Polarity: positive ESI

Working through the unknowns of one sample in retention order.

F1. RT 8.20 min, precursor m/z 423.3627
109.1014 ... 13 <C8H13+>;
121.1021 ... 22;
123.1156 ... 10;
147.1157 ... 14 <C11H15+>;
217.1948 ... 10 <C16H25+>;
219.1746 ... 18 <C15H23O+>;
327.2683 ... 52 <C23H35O+ (loss of C7H12)>;
328.2737 ... 13;
339.2703 ... 17;
423.3619 ... 100 <C30H47O+ (precursor)>
-> C30H47O+; most likely C30H46O as [M+H]+. No structure assigned. (p = 0.83)

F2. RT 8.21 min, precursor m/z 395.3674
81.0698 ... 5 <C6H9+>;
85.1016 ... 3 <C6H13+>;
133.1003 ... 8 <C10H13+>;
145.1009 ... 13 <C11H13+>;
147.1165 ... 7 <C11H15+>;
159.1174 ... 11 <C12H15+>;
173.1309 ... 5;
199.1492 ... 3;
275.2739 ... 4 <C20H35+>;
395.3672 ... 100 <C29H47+ (precursor)>
-> Tentative composition C29H47+. Class: Steroids and steroid derivatives. (p = 0.88).
Chance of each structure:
- Ikshusterol, CCC(CCC(C)C1CCC2C3C(O)C=C4CC(O)CCC4(C)C3CCC12C)C(C)C as [M+H-2H2O]+, p=19%
- Stigmast-4-ene-3,6-diol, CCC(CCC(C)C1CCC2C3CC(O)C4=CC(O)CCC4(C)C3CCC12C)C(C)C as [M+H-2H2O]+, p=4%
- CCC(CCC(C)C1CCC2C3C=CC4=CC=CCC4(C)C3CCC12C)C(C)C as [M+H]+, p=4%
- other, p=73%

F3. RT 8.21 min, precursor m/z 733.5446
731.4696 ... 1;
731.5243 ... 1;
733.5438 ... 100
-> Tentative composition C38H78NaO11+. This ion alone may not settle the call.

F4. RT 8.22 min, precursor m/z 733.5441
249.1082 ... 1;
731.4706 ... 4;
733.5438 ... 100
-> Tentative composition C38H78NaO11+. This ion alone may not settle the call.

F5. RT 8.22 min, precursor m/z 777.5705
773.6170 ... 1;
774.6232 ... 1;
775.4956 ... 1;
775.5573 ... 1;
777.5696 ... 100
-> Tentative composition C40H82NaO12+. This ion alone may not settle the call.

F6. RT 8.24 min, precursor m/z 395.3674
81.0705 ... 7 <C6H9+>;
95.0853 ... 3 <C7H11+>;
133.1013 ... 8 <C10H13+>;
145.1011 ... 14 <C11H13+>;
147.1168 ... 5 <C11H15+>;
157.1001 ... 4 <C12H13+>;
159.1167 ... 10 <C12H15+>;
173.1333 ... 3;
275.2745 ... 3;
395.3669 ... 100 <C29H47+ (precursor)>
-> Tentative composition C29H47+. (p = 0.88).
Chance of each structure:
- Ikshusterol, CCC(CCC(C)C1CCC2C3C(O)C=C4CC(O)CCC4(C)C3CCC12C)C(C)C as [M+H-2H2O]+, p=19%
- Stigmast-4-ene-3,6-diol, CCC(CCC(C)C1CCC2C3CC(O)C4=CC(O)CCC4(C)C3CCC12C)C(C)C as [M+H-2H2O]+, p=4%
- CCC(CCC(C)C1CCC2C3C=CC4=CC=CCC4(C)C3CCC12C)C(C)C as [M+H]+, p=4%
- other, p=73%

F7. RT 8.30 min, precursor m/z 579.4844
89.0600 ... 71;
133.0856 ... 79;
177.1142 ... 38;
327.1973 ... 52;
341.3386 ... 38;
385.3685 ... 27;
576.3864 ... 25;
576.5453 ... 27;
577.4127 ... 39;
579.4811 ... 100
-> Tentative composition C32H67O8+.

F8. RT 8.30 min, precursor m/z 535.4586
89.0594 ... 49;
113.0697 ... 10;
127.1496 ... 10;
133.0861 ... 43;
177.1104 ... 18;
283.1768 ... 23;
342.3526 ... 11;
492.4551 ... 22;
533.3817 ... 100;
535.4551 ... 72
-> Tentative composition C30H63O7+. A better scan would help confirm this.

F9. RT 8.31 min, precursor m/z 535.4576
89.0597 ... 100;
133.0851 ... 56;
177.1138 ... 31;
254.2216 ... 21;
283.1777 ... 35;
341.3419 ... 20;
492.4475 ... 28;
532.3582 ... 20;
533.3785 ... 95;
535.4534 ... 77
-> Tentative composition C30H63O7+. A better scan would help confirm this.

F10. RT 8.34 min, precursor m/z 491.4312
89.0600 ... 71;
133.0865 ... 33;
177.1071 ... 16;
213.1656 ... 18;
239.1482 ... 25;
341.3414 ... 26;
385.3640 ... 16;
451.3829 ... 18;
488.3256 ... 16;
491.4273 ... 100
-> C28H59O6+; most likely C28H58O6 as [M+H]+. No structure assigned.

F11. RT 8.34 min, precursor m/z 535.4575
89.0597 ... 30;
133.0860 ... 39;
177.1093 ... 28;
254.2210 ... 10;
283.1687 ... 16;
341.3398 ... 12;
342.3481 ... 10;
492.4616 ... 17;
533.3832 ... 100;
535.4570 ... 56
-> Tentative composition C30H63O7+. A better scan would help confirm this.

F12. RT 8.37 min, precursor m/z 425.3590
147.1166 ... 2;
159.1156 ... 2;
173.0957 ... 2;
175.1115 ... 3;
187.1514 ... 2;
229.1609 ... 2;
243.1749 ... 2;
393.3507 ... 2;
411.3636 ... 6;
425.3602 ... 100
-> Tentative composition C24H50NaO4+. This ion alone may not settle the call.

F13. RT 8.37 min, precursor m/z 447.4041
83.0858 ... 14 <C6H11+>;
85.1041 ... 24;
89.0602 ... 32;
97.1013 ... 8 <C7H13+>;
119.0994 ... 9;
133.0858 ... 76;
177.1120 ... 12;
195.1216 ... 48 <C8H19O5+>;
411.3835 ... 9 <C26H51O3+ (loss of 2 H2O)>;
447.4046 ... 100 <C26H55O5+ (precursor)>
-> C26H55O5+; most likely C26H54O5 as [M+H]+. No structure assigned. (p = 0.81).
Chance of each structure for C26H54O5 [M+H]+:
- 2-[2-[2-(2-octadecoxyethoxy)ethoxy]ethoxy]ethanol, CCCCCCCCCCCCCCCCCCOCCOCCOCCOCCO, p=31%
- other, p=69%

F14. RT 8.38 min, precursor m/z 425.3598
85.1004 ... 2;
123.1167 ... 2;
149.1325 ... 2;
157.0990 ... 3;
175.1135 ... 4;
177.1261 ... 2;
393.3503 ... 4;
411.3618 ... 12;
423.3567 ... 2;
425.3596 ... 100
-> The ion is C24H50NaO4+. This ion alone may not settle the call.

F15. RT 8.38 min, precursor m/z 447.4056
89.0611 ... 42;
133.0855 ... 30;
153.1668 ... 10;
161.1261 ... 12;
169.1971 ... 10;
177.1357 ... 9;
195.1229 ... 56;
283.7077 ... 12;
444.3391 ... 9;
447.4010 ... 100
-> Tentative composition C26H55O5+. A better scan would help confirm this.
